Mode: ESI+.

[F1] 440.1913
(83.0495,16)(C5H7O+) (177.0912,16)(C11H13O2+) (199.1114,16)(C14H15O+) (201.0908,17)(C13H13O2+) (227.1071,17)(C15H15O2+) (229.1228,16)(C15H17O2+) (239.1436,19)(C17H19O+) (243.1387,18)(C16H19O2+) (253.1225,21) (255.1392,20) (257.1180,19)(C16H17O3+) (269.1541,17)(C18H21O2+) (271.1330,20)(C17H19O3+) (281.1171,17)(C18H17O3+) (295.1333,24)(C19H19O3+) (299.1284,20)(C18H19O4+) (313.1440,35)(C19H21O4+) (323.1281,16)(C20H19O4+) (331.1182,19)(C18H19O6+) (331.1541,26)(C19H23O5+) (341.1387,49)(C20H21O5+ (loss of CH9NO4)) (345.1347,22)(C19H21O6+ (loss of C2H9NO3)) (359.1115,21)(C19H19O7+ (loss of C2H11NO2)) (359.1498,74)(C20H23O6+ (loss of CH7NO3)) (363.1447,17)(C19H23O7+ (loss of C2H7NO2)) (369.1332,20)(C21H21O6+ (loss of H9NO3)) (376.1446,20) (377.1216,22) (377.1630,44) (387.1442,62)(C21H23O7+ (loss of 2 H2O + NH3)) (387.1831,21) (404.1384,16) (405.1158,29) (405.1579,100) (422.1456,19) (423.1685,64)
Interpretation: Likely formula C21H26O9 ([M+NH4]+, ion C21H30NO9+). It comes off at 294 s.

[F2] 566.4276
(79.0546,2) (81.0699,1) (95.0495,2)(C6H7O+) (96.0809,12)(C6H10N+) (113.1074,6)(C6H13N2+) (114.0915,43)(C6H12NO+) (161.0962,1) (208.1810,2)(C12H22N3+) (209.1652,34)(C12H21N2O+) (226.1916,11)(C12H24N3O+) (227.1759,5)(C12H23N2O2+) (228.1598,15)(C12H22NO3+) (321.2638,2)(C17H37O5+) (322.2492,26)(C18H32N3O2+) (339.2758,7)(C18H35N4O2+) (340.2597,2) (341.2426,6) (435.3342,17)(C24H43N4O3+) (453.3443,4)(C24H45N4O4+) (513.1849,1) (548.4172,40)(C30H54N5O4+ (loss of H2O)) (549.2224,2) (566.4280,100)(precursor)
Interpretation: [M+H]+ of C30H55N5O5; best candidate, uncertain: O=C1CCCCCNC(=O)CCCCCNC(=O)CCCCCNC(=O)CCCCCNC(=O)CCCCCN1. It comes off at 296 s.
Chance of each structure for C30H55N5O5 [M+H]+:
  O=C1CCCCCNC(=O)CCCCCNC(=O)CCCCCNC(=O)CCCCCNC(=O)CCCCCN1, p=0.58
  none of these, p=0.42

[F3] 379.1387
(109.0649,11)(C7H9O+) (159.0807,12)(C11H11O+) (171.1170,13)(C13H15+) (173.0960,13)(C12H13O+) (183.1169,12)(C14H15+) (189.0909,11)(C12H13O2+) (199.1120,15)(C14H15O+) (211.1123,11)(C15H15O+) (213.1276,11)(C15H17O+) (215.1071,13)(C14H15O2+) (227.1074,15)(C15H15O2+) (229.1230,11)(C15H17O2+) (231.0768,12) (241.1227,16)(C16H17O2+) (243.1380,10)(C16H19O2+) (245.1160,12) (255.1015,14)(C16H15O3+) (255.1379,12)(C17H19O2+) (269.1176,19)(C17H17O3+) (269.1540,16) (271.1337,11)(C17H19O3+) (273.1126,12)(C16H17O4+) (283.1336,10)(C18H19O3+ (loss of CH4O5)) (287.1288,18)(C17H19O4+ (loss of C2H4O4)) (297.1128,14)(C18H17O4+ (loss of CH6O4)) (297.1489,18) (301.1447,15)(C18H21O4+ (loss of CH2O4)) (315.1234,27)(C18H19O5+ (loss of CH2O2 + H2O)) (315.1599,24) (333.1343,25)(C18H21O6+ (loss of CH2O2)) (333.1712,14) (343.1179,15)(C19H19O6+ (loss of 2 H2O)) (343.1551,22) (361.1288,30)(C19H21O7+ (loss of H2O)) (361.1685,30) (379.1379,100)(precursor)
Interpretation: Ion formula C19H23O8+; adduct and structure open. It comes off at 298 s.

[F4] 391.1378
(149.0236,100)(C8H5O3+) (157.1012,4)(C12H13+) (167.0339,7)(C8H7O4+) (171.1175,4)(C13H15+) (173.0964,5)(C12H13O+) (183.1170,4) (211.1120,6)(C15H15O+) (215.1070,4)(C14H15O2+) (225.1284,5)(C16H17O+) (237.1267,4) (239.1075,5)(C16H15O2+) (241.1217,4)(C16H17O2+) (253.1229,7)(C17H17O2+) (255.1382,4)(C17H19O2+) (257.1182,6)(C16H17O3+) (267.1387,5)(C18H19O2+) (281.1190,6) (281.1497,5) (285.1131,5)(C17H17O4+) (285.1491,5)(C18H21O3+) (299.1287,7)(C18H19O4+ (loss of C2H4O4)) (299.1651,4) (309.1128,4)(C19H17O4+ (loss of CH6O4)) (309.1493,5) (313.1116,5) (313.1447,4)(C19H21O4+ (loss of CH2O4)) (327.1234,9)(C19H19O5+ (loss of CH2O2 + H2O)) (327.1605,9) (331.1205,5) (345.1359,9) (345.1727,5) (355.1183,4)(C20H19O6+ (loss of 2 H2O)) (355.1564,6) (373.1296,14)(C20H21O7+ (loss of H2O)) (373.1700,11) (391.1384,69)(precursor)
Interpretation: Ion formula probably C20H23O8+. Another ion of the same compound would help confirm this. It comes off at 289 s.

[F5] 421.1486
(95.0493,7)(C6H7O+) (109.0650,6)(C7H9O+) (123.0808,6)(C8H11O+) (147.0806,7)(C10H11O+) (173.0962,7)(C12H13O+) (199.1118,8)(C14H15O+) (209.1333,6)(C16H17+) (211.1119,6)(C15H15O+) (213.0919,7)(C14H13O2+) (215.1071,7)(C14H15O2+) (227.1077,9)(C15H15O2+) (241.1237,8) (253.1227,6)(C17H17O2+) (255.1021,8)(C16H15O3+) (255.1390,8)(C17H19O2+) (257.1169,6)(C16H17O3+) (265.1247,7) (269.1172,7)(C17H17O3+) (283.1336,9)(C18H19O3+) (297.1129,8)(C18H17O4+) (297.1494,7)(C19H21O3+) (311.1287,9)(C19H19O4+) (311.1642,6) (313.1446,7)(C19H21O4+) (315.1234,8)(C18H19O5+) (329.1394,10)(C19H21O5+ (loss of C2H4O4)) (339.1243,9) (339.1597,9) (357.1342,17)(C20H21O6+ (loss of CH2O2 + H2O)) (357.1713,8) (375.1407,11) (385.1218,10) (385.1716,10) (403.1337,20) (403.1890,14) (421.1491,100)(precursor)
Interpretation: Ion formula probably C21H25O9+. A better scan would help confirm this. It comes off at 293 s.

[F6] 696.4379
(87.0443,17)(C4H7O2+) (89.0599,100)(C4H9O2+ (*CCOCCO)) (133.0861,57)(C6H13O3+ (*CCOCCOCCO)) (177.1121,17)(C8H17O4+ (*CCOCCOCCOCCO))
Interpretation: [M+NH4]+ of C30H62O16, probably HO-PEG15-OH, OCCOCCOCCOCCOCCOCCOCCOCCOCCOCCOCCOCCOCCOCCOCCO. Likely class: Organooxygen compounds. It comes off at 297 s.
Chance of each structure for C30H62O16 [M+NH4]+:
  HO-PEG15-OH, OCCOCCOCCOCCOCCOCCOCCOCCOCCOCCOCCOCCOCCOCCOCCO, p=0.89
  none of these, p=0.11

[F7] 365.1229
(157.1014,17)(C12H13+) (159.1168,12)(C12H15+) (171.1170,17)(C13H15+) (173.0964,13)(C12H13O+) (183.1166,13)(C14H15+) (185.0965,14)(C13H13O+) (187.1118,14)(C13H15O+) (189.0913,12)(C12H13O2+) (199.1117,13)(C14H15O+) (203.1065,13)(C13H15O2+) (213.0919,13)(C14H13O2+) (213.1275,17)(C15H17O+) (215.1066,12)(C14H15O2+) (227.1068,22)(C15H15O2+) (229.1231,14)(C15H17O2+) (241.1226,20)(C16H17O2+) (245.1169,15)(C15H17O3+) (255.1012,14)(C16H15O3+) (255.1382,22) (259.0961,15)(C15H15O4+) (259.1326,16)(C16H19O3+) (269.1180,12)(C17H17O3+ (loss of CH4O5)) (273.1130,18)(C16H17O4+ (loss of C2H4O4)) (273.1489,14) (283.1334,25) (287.1288,17)(C17H19O4+ (loss of CH2O4)) (301.1078,24)(C17H17O5+ (loss of CH2O2 + H2O)) (301.1440,38) (305.1412,12) (311.1284,13) (319.1180,23)(C17H19O6+ (loss of CH2O2)) (319.1556,24) (329.1389,28) (347.1128,25)(C18H19O7+ (loss of H2O)) (347.1521,44) (365.1219,100)(precursor)
Interpretation: Ion formula probably C18H21O8+. A better scan would help confirm this. It comes off at 281 s.

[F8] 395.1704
(157.1012,41)(C12H13+) (171.1169,36)(C13H15+) (173.0961,35)(C12H13O+) (187.1116,38)(C13H15O+) (201.0910,38)(C13H13O2+) (211.1126,38)(C15H15O+) (215.1069,53)(C14H15O2+) (225.1276,38)(C16H17O+) (227.1078,38) (229.1220,46)(C15H17O2+) (241.1231,38)(C16H17O2+) (243.1015,35)(C15H15O3+) (253.1241,45) (257.1179,52)(C16H17O3+) (271.1333,47)(C17H19O3+) (285.1166,44) (285.1449,47) (289.1085,40) (289.1440,34)(C17H21O4+) (299.1290,38)(C18H19O4+ (loss of C2H8O4)) (303.1231,50)(C17H19O5+ (loss of C3H8O3)) (303.1599,35)(C18H23O4+ (loss of C2H4O4)) (313.1102,44) (313.1444,67)(C19H21O4+ (loss of CH6O4)) (317.1400,43) (331.1187,73)(C18H19O6+ (loss of C2H8O2)) (331.1549,79)(C19H23O5+ (loss of CH2O2 + H2O)) (341.1390,43)(C20H21O5+ (loss of 3 H2O)) (345.1441,69) (349.1287,58)(C18H21O7+ (loss of C2H6O)) (349.1664,36) (359.1119,37) (359.1501,80)(C20H23O6+ (loss of 2 H2O)) (377.1234,84) (377.1636,96) (395.1719,100)(precursor)
Interpretation: Likely formula C20H26O8 ([M+H]+, ion C20H27O8+). It comes off at 288 s.

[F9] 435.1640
(95.0494,7)(C6H7O+) (109.0651,10)(C7H9O+) (135.0809,9)(C9H11O+) (145.1018,8)(C11H13+) (157.1013,9)(C12H13+) (163.0757,9)(C10H11O2+) (173.0965,9)(C12H13O+) (211.1120,10)(C15H15O+) (215.1075,9)(C14H15O2+) (227.1075,9)(C15H15O2+) (237.1284,8)(C17H17O+) (239.1073,8)(C16H15O2+) (251.1077,8)(C17H15O2+) (253.1233,9)(C17H17O2+) (265.1232,11)(C18H17O2+) (279.1378,9)(C19H19O2+) (283.1343,11) (293.1172,8)(C19H17O3+) (307.1343,10) (311.1276,10)(C19H19O4+) (325.1449,14) (327.1607,7) (329.1396,10)(C19H21O5+) (335.1273,7)(C21H19O4+) (343.1552,10)(C20H23O5+ (loss of C2H4O4)) (353.1393,20)(C21H21O5+ (loss of CH6O4)) (357.1363,8) (371.1511,20) (375.1492,9) (389.1224,8)(C20H21O8+ (loss of C2H6O)) (389.1636,17) (399.1429,17)(C22H23O7+ (loss of 2 H2O)) (403.1465,8) (417.1155,11) (417.1592,37) (435.1665,100)(precursor)
Interpretation: Likely formula C22H26O9 ([M+H]+, ion C22H27O9+). It comes off at 283 s.

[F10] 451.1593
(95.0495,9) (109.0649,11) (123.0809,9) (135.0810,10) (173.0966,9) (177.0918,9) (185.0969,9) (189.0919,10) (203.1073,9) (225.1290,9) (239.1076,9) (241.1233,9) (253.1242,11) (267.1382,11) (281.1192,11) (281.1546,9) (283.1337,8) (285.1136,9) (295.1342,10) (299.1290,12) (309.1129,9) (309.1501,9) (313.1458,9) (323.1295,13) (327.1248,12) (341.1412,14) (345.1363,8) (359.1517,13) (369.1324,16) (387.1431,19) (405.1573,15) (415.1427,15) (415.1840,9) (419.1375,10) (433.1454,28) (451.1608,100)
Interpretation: Likely formula C22H26O10 ([M+H]+, ion C22H27O10+). It comes off at 282 s.

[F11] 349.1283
(119.0856,10)(C9H11+) (157.1013,15)(C12H13+) (159.0807,10)(C11H11O+) (171.1169,15)(C13H15+) (173.0965,13)(C12H13O+) (183.1169,13)(C14H15+) (185.0960,11)(C13H13O+) (187.1122,11)(C13H15O+) (197.0963,12)(C14H13O+) (197.1328,12)(C15H17+) (199.1120,11)(C14H15O+) (201.0910,11)(C13H13O2+) (211.1123,12)(C15H15O+) (215.1068,18)(C14H15O2+) (225.1280,11)(C16H17O+) (229.1224,17)(C15H17O2+) (239.1070,14)(C16H15O2+) (239.1428,10) (241.1225,12)(C16H17O2+) (243.1020,16)(C15H15O3+) (243.1384,15)(C16H19O2+) (257.1169,18)(C16H17O3+ (loss of C2H4O4)) (257.1542,15) (267.1383,12) (271.1336,12)(C17H19O3+ (loss of CH2O4)) (285.1133,19)(C17H17O4+ (loss of CH2O2 + H2O)) (285.1491,24) (289.1453,11) (303.1245,22) (303.1604,21) (313.1081,12)(C18H17O5+ (loss of 2 H2O)) (313.1444,18) (331.0854,30) (331.1209,19) (331.1575,25) (349.1281,100)(precursor)
Interpretation: Ion formula probably C18H21O7+. It comes off at 286 s.

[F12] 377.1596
(157.1012,37)(C12H13+) (171.1169,37)(C13H15+) (173.0962,38)(C12H13O+) (183.1169,29)(C14H15+) (185.0961,34)(C13H13O+) (197.1329,32)(C15H17+) (199.1121,36)(C14H15O+) (201.0915,29)(C13H13O2+) (211.1116,32)(C15H15O+) (213.1272,36)(C15H17O+) (215.1075,31)(C14H15O2+) (225.1274,29)(C16H17O+) (227.1073,44)(C15H15O2+) (229.1219,31)(C15H17O2+) (241.1226,53)(C16H17O2+) (253.1226,30)(C17H17O2+) (255.1015,45)(C16H15O3+) (255.1385,34)(C17H19O2+) (259.1337,27)(C16H19O3+) (269.1178,51)(C17H17O3+) (269.1538,29)(C18H21O2+) (271.1333,30)(C17H19O3+) (273.1132,40)(C16H17O4+) (287.1286,54)(C17H19O4+ (loss of C3H6O3)) (297.1128,44)(C18H17O4+ (loss of C2H8O3)) (297.1490,50)(C19H21O3+ (loss of CH4O4)) (301.1114,32) (301.1406,31) (315.1239,77)(C18H19O5+ (loss of C2H6O2)) (315.1601,59)(C19H23O4+ (loss of CH2O3)) (333.1345,70)(C18H21O6+ (loss of C2H4O)) (333.1712,29) (343.1179,41)(C19H19O6+ (loss of CH6O)) (343.1558,57) (361.1300,100) (361.1680,80)
Interpretation: Ion formula C20H25O7+; adduct and structure open. It comes off at 286 s.

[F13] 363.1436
(157.1011,11)(C12H13+) (159.0807,8)(C11H11O+) (169.1009,7)(C13H13+) (171.1173,8)(C13H15+) (175.0755,8)(C11H11O2+) (183.1170,8)(C14H15+) (185.0963,8)(C13H13O+) (185.1323,8)(C14H17+) (187.1118,7)(C13H15O+) (195.1179,7)(C15H15+) (197.0963,7)(C14H13O+) (199.1120,9)(C14H15O+) (211.1120,12)(C15H15O+) (215.1073,9)(C14H15O2+) (225.1277,10)(C16H17O+) (227.1430,8)(C16H19O+) (229.1224,12)(C15H17O2+) (239.1072,12)(C16H15O2+) (241.1232,7)(C16H17O2+) (243.1018,8)(C15H15O3+) (243.1383,11)(C16H19O2+) (253.1234,13)(C17H17O2+) (255.1386,10)(C17H19O2+) (257.1172,12)(C16H17O3+) (271.1335,16)(C17H19O3+ (loss of C2H4O4)) (281.1180,10)(C18H17O3+ (loss of CH6O4)) (285.1136,10) (299.1284,21)(C18H19O4+ (loss of CH2O2 + H2O)) (299.1645,13) (303.1257,7) (317.1402,23) (327.1242,15) (327.1610,12) (345.1360,29) (345.1747,12) (363.1449,100)(precursor)
Interpretation: Likely formula C19H22O7 ([M+H]+, ion C19H23O7+). It comes off at 283 s.

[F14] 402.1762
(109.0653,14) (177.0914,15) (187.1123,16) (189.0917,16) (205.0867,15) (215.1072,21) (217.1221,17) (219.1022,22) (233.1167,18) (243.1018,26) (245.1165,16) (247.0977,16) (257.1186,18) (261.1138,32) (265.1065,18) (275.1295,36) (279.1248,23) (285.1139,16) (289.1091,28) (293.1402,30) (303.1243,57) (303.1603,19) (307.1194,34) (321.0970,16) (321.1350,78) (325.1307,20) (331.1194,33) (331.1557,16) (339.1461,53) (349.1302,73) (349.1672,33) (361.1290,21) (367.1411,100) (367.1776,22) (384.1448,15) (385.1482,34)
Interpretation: Ion formula C18H28NO9+; adduct and structure open. A better scan would help confirm this. It comes off at 285 s.

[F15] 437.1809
(95.0492,21)(C6H7O+) (107.0858,22)(C8H11+) (163.0754,20)(C10H11O2+) (173.0967,21)(C12H13O+) (183.1172,20)(C14H15+) (199.1118,20)(C14H15O+) (215.1070,21)(C14H15O2+) (223.1122,20)(C16H15O+) (225.1273,23)(C16H17O+) (227.1077,22)(C15H15O2+) (241.1235,21) (253.1234,22)(C17H17O2+) (267.1385,23)(C18H19O2+) (269.1178,22)(C17H17O3+) (271.1319,22) (281.1210,21) (283.1328,21)(C18H19O3+) (285.1126,20)(C17H17O4+) (299.1286,27)(C18H19O4+) (309.1483,21)(C20H21O3+) (313.1071,21) (313.1433,27)(C19H21O4+) (327.1278,24) (327.1544,27) (331.1548,21)(C19H23O5+) (345.1334,26)(C19H21O6+ (loss of C3H8O3)) (355.1551,42)(C21H23O5+ (loss of CH6O4)) (373.1230,36) (373.1699,43) (375.1445,20)(C20H23O7+ (loss of C2H6O2)) (383.1512,20) (391.1340,28) (401.1653,49) (419.1340,50) (419.1849,34) (437.1872,100)
Interpretation: Likely formula C22H28O9 ([M+H]+, ion C22H29O9+). A better scan would help confirm this. It comes off at 290 s.

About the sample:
Source given for the study: environmental samples
Mass spectrometer: Q Exactive
Sample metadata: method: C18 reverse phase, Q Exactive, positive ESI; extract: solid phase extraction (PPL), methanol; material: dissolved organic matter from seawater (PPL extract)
Title: Lab ETNP 2017 and 2018
